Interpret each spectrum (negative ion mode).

{"spectrum_id": "F1", "charge_state": "1-", "pepmass": 283.1088, "mz_values": [59.0134,95.0498,108.0451,122.0605,134.0606,197.0839,198.0920,212.1075,225.0665,226.0747,240.0899,241.0980,255.1135,283.1083], "intensity_values": [92,99,73,79,214,87,87,214,255,132,225,336,399,999], "label": ["C2H3O2-","C6H7O-","C6H6NO-","C7H8NO-","C8H8NO-","C13H11NO-•","C13H12NO- loss of C3H3NO2","C14H14NO- loss of C2HNO2","C13H9N2O2- loss of C3H6O","","C14H12N2O2-•","C14H13N2O2- loss of C2H2O","C15H15N2O2- loss of CO","precursor"]}
-> C16H15N2O3-; most likely C16H16N2O3 as [M-H]-. No structure assigned. This scan alone may not settle the call. Confidence 0.75. The spectrum may be mixed. Observed at 87 s. Collision energy 35.

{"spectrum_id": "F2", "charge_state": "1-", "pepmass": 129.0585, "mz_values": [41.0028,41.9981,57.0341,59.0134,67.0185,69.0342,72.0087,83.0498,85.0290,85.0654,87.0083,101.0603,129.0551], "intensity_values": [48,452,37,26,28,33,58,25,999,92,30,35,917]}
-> Unassigned. Observed at 92 s. Collision energy 35.

{"spectrum_id": "F3", "charge_state": "1-", "pepmass": 578.3471, "mz_values": [78.9586,224.0685,242.0791,279.2317,504.3081], "intensity_values": [34,76,25,999,121], "label": ["","C7H15NO5P-","","C18H31O2-","C25H47NO7P- loss of C3H6O2"]}
-> Likely the lipid LPC 18:2 (C26H50NO7P, [M+CH3COO]-). Confidence 0.86. Observed at 101 s. Collision energy 35.

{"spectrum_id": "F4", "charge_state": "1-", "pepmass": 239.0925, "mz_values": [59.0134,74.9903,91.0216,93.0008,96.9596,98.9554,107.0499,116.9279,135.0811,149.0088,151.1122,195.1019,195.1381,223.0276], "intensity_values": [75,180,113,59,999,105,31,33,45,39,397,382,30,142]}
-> C12H15O5-; most likely C12H16O5 as [M-H]-. No structure assigned. Much of the strong signal is not assigned to this ion. Observed at 105 s. Collision energy 35.

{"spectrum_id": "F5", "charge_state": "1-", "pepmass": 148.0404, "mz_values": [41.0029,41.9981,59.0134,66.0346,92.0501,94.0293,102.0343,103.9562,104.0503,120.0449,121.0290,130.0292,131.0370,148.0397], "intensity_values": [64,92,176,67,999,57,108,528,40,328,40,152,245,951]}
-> Precursor loses H2O to 130.0292, CO to 120.0449, CH2O2 to 102.0343. By mass alone: 102.0343 C7H4N-, 94.0293 C5H4NO-, 92.0501 C6H6N-, 66.0346 C4H4N-, 41.0029 C2HO-. Observed at 132 s. Collision energy 35.

{"spectrum_id": "F6", "charge_state": "1-", "pepmass": 578.3472, "mz_values": [78.9587,168.0425,224.0686,242.0792,279.2318,504.3084], "intensity_values": [36,24,90,24,999,136], "label": ["","","C7H15NO5P-","","C18H31O2-","C25H47NO7P- loss of C3H6O2"]}
-> Likely the lipid LPC 18:2 (C26H50NO7P, [M+CH3COO]-). Confidence 0.86. Observed at 143 s. Collision energy 35.

{"spectrum_id": "F7", "charge_state": "1-", "pepmass": 270.9459, "mz_values": [78.9185,80.9164], "intensity_values": [999,26], "label": ["Br-",""]}
-> Tentative composition C6H8BrO7-. Confidence 0.68. Observed at 155 s. Collision energy 35.

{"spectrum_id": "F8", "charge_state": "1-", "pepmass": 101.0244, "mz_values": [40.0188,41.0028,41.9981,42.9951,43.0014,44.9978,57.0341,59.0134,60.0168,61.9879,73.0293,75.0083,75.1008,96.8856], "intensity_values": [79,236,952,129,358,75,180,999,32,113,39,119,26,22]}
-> Ion formula C4H5O3-; adduct and structure open. This scan alone may not settle the call. Much of the strong signal is not assigned to this ion. Observed at 208 s. Collision energy 35.

{"spectrum_id": "F9", "charge_state": "1-", "pepmass": 578.3472, "mz_values": [78.9586,168.0424,224.0685,279.2317,504.3082], "intensity_values": [41,23,86,999,132], "label": ["O3P-","","C7H15NO5P-","C18H31O2-","C25H47NO7P- loss of C3H6O2"]}
-> Likely the lipid LPC 18:2 (C26H50NO7P, [M+CH3COO]-). Confidence 0.86. Observed at 213 s. Collision energy 35.

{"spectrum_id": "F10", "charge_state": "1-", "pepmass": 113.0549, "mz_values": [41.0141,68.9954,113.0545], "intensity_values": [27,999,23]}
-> Tentative composition C4H6N3O-. The selected precursor is its M+1 isotope peak. The spectrum may be mixed. Observed at 250 s. Collision energy 35.

{"spectrum_id": "F11", "charge_state": "1-", "pepmass": 576.3314, "mz_values": [78.9586,152.9954,168.0425,224.0688,242.0796,277.2166,502.2942], "intensity_values": [46,27,31,121,24,999,168], "label": ["O3P-","","","C7H15NO5P-","","C18H29O2-",""]}
-> C28H51NO9P-; most likely C26H48NO7P as [M+CH3COO]-. No structure assigned. Likely class: Glycerophospholipids. Confidence 0.84. Observed at 331 s. Collision energy 35.

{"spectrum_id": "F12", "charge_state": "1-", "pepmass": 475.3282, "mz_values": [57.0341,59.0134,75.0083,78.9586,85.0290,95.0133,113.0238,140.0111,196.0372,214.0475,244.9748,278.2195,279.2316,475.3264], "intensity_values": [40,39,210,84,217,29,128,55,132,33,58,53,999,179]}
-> Ranked ion formulas (unconfirmed): C25H47O8-, score 0.83. If C25H47O8-: peaks explained: 279.2316 C18H31O2-, 113.0238 C5H5O3-, 85.0290 C4H5O2-, 75.0083 C2H3O3-. Observed at 334 s. Collision energy 35.

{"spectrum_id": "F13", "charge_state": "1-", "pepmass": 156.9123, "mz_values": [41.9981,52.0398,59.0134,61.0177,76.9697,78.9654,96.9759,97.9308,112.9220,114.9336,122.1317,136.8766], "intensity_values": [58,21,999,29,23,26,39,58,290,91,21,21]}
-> Not annotated. The spectrum may be mixed. Observed at 364 s. Collision energy 35.

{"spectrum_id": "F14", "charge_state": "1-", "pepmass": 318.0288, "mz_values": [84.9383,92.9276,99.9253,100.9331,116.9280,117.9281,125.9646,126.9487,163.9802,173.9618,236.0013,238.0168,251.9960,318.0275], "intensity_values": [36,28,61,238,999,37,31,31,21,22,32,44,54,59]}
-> Likely inorganic or metal-containing ion. Confidence 0.80. Observed at 389 s. Collision energy 35.

{"spectrum_id": "F15", "charge_state": "1-", "pepmass": 191.0197, "mz_values": [41.0028,43.0185,55.0185,55.0199,57.0342,59.0134,67.0185,71.0134,85.0290,87.0083,99.0083,111.0082,116.9281,129.0187], "intensity_values": [428,209,109,39,974,252,429,999,589,755,332,846,41,191], "label": ["C2HO-","C2H3O-","C3H3O-","","C3H5O-","C2H3O2-","C4H3O-","C3H3O2-","C4H5O2-","C3H3O3-","C4H3O3- loss of C2H4O4","C5H3O3- loss of CH4O4","","C5H5O4- loss of CH2O3"]}
-> Tentatively Citric acid, O=C(O)CC(O)(CC(=O)O)C(=O)O (C6H8O7, [M-H]-). Confidence 0.63. Observed at 390 s. Collision energy 35.
Possible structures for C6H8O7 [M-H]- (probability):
- 63% Citric acid, O=C(O)CC(O)(CC(=O)O)C(=O)O
- 5% Glucaro-1,4-lactone, O=C1OC(C(O)C(=O)O)C(O)C1O
- 32% none of these

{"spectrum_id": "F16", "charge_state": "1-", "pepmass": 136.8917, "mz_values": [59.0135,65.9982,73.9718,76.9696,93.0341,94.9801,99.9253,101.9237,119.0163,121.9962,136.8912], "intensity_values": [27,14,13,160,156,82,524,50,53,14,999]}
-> No confident match or formula. Observed at 403 s. Collision energy 35.

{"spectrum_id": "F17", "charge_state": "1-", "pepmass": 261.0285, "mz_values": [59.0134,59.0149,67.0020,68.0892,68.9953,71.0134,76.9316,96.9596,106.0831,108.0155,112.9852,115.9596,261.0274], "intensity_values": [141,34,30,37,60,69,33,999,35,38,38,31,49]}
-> Ranked ion formulas (unconfirmed): C6H13O9S-, score 0.59. Top candidate: [M-H]- of C6H14O9S. If C6H13O9S-: fragments: 96.9596 HO4S-, 71.0134 C3H3O2-, 59.0134 C2H3O2-. Observed at 461 s. Collision energy 35.

{"spectrum_id": "F18", "charge_state": "1-", "pepmass": 130.0510, "mz_values": [41.0141,88.0399,130.0504], "intensity_values": [263,999,22], "label": ["","C3H6NO2- loss of C2H2O","precursor"]}
-> Ion formula C5H8NO3-; adduct and structure open. Likely class: Carboxylic acids and derivatives. This scan alone may not settle the call. Confidence 0.98. The spectrum may be mixed. Observed at 481 s. Collision energy 35.

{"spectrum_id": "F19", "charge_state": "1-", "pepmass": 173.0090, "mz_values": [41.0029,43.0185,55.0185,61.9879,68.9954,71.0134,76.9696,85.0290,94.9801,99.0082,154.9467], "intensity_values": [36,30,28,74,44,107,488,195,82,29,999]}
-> Ion formula C6H5O6-; adduct and structure open. Much of the strong signal is not assigned to this ion. The spectrum may be mixed. Observed at 482 s. Collision energy 35.

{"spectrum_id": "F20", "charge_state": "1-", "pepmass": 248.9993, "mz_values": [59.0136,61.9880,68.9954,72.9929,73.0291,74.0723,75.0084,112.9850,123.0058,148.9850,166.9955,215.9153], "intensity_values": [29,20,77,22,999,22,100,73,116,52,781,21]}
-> By mass alone: 75.0084 C2H3O3-. Observed at 499 s. Collision energy 35.

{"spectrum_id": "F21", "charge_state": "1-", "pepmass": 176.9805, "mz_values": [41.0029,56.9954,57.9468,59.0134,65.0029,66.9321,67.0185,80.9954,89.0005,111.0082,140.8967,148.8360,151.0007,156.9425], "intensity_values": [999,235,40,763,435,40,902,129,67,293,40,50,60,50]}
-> By mass alone: 41.0029 C2HO-. Observed at 514 s. Collision energy 35.

{"spectrum_id": "F22", "charge_state": "1-", "pepmass": 228.9966, "mz_values": [59.0134,68.9953,71.0134,72.9927,75.0083,78.9586,96.9691,99.0058,101.9952,112.9850,124.9849,154.9957,157.0111,175.0223], "intensity_values": [182,149,308,883,143,933,999,174,195,58,568,81,879,83], "label": ["C2H3O2-","CH2NaO2-","C3H3O2-","C2HO3-","C2H3O3-","","","C2H4NaO3-","","C2H2NaO4-","C3H2NaO4-","C4H4NaO5- loss of C2H2O3","C4H6NaO5- loss of C2O3",""]}
-> Ion formula C6H6NaO8-; adduct and structure open. Another ion of the same compound would help confirm this. Confidence 0.98. Observed at 534 s. Collision energy 35.

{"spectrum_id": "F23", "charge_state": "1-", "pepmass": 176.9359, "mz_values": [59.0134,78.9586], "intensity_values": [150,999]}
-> Precursor loses H3PO4 to 78.9586. Observed at 540 s. Collision energy 35.

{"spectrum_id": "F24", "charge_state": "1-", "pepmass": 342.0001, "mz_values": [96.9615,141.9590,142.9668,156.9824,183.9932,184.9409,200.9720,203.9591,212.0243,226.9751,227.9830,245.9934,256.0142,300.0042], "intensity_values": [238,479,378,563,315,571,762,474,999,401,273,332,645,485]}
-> Likely inorganic or metal-containing ion. Confidence 0.65. Observed at 550 s. Collision energy 35.

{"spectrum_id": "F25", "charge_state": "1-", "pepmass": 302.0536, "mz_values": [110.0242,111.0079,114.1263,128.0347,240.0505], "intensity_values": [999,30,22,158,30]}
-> By mass alone: 128.0347 C5H6NO3-, 110.0242 C5H4NO2-. Observed at 557 s. Collision energy 35.

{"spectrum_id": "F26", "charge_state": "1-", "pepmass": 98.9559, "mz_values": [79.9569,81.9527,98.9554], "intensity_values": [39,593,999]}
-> Likely inorganic or metal-containing ion. Confidence 0.80. Observed at 558 s. Collision energy 35.

{"spectrum_id": "F27", "charge_state": "1-", "pepmass": 131.0826, "mz_values": [41.9981,44.9978,54.0345,59.0135,74.0243,83.0610,85.0656,85.0768,87.0420,87.0447,113.0716,114.0557,124.8878,131.0820], "intensity_values": [7,28,15,15,6,65,12,11,7,47,11,7,8,999], "label": ["CNO- loss of C4H11NO","CHO2- loss of C4H10N2","C3H4N- loss of C2H7NO2","C2H3O2- loss of C3H8N2","C2H4NO2- loss of C3H7N","C4H7N2- loss of CH4O2","","C4H9N2- loss of CH2O2","","C4H7O2- loss of CH4N2","C5H9N2O- loss of H2O","C5H8NO2- loss of NH3","","precursor"]}
-> Ion formula C5H11N2O2-; adduct and structure open. This scan alone may not settle the call. Confidence 0.96. Observed at 560 s. Collision energy 35.

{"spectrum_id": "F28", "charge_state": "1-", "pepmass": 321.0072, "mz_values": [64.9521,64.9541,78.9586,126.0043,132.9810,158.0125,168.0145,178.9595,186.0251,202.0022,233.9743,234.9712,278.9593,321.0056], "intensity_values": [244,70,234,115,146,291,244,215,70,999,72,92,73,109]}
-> Likely inorganic or metal-containing ion. Confidence 0.80. Observed at 571 s. Collision energy 35.

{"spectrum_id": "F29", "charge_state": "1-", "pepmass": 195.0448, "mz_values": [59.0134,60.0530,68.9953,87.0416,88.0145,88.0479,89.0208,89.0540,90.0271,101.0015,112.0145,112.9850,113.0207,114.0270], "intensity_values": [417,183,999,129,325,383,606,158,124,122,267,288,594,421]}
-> By mass alone: 59.0134 C2H3O2-. Observed at 711 s. Collision energy 35.

{"spectrum_id": "F30", "charge_state": "1-", "pepmass": 293.1759, "mz_values": [71.0134,96.9596,136.0887,177.0914,192.1148,193.1590,214.9132,220.1460,221.1538,232.9237,236.1045,249.1848,274.8798,293.1763], "intensity_values": [165,166,216,59,180,297,211,523,999,245,465,81,227,62], "label": ["C3H3O2-","","C9H12O-•","C11H13O2-","C12H16O2-•","C13H21O-","","C14H20O2-•","C14H21O2- loss of C3H4O2","","C13H16O4-•","C16H25O2- loss of CO2","","precursor"]}
-> [M-H]- of C17H26O4; probably CC(C)(C)C1=CC(O)(CCC(=O)O)C=C(C(C)(C)C)C1=O or a near isomer. Likely class: Prenol lipids. Confidence 0.81. Observed at 804 s. Collision energy 35.
Possible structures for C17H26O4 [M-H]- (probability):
- 43% CC(C)(C)C1=CC(O)(CCC(=O)O)C=C(C(C)(C)C)C1=O
- 57% none of these

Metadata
Sample origin: Homo sapiens
MS platform: Thermo Orbitrap Fusion Lumos Tribrid
Run details: method: HILIC negative; treatment: CD19 CAR T cell therapy; clinical group: leukemia, short-term responder to CD19 CAR T therapy; time: day 28 after CAR T infusion; material: bone marrow serum; sample source: Bone marrow serum
Data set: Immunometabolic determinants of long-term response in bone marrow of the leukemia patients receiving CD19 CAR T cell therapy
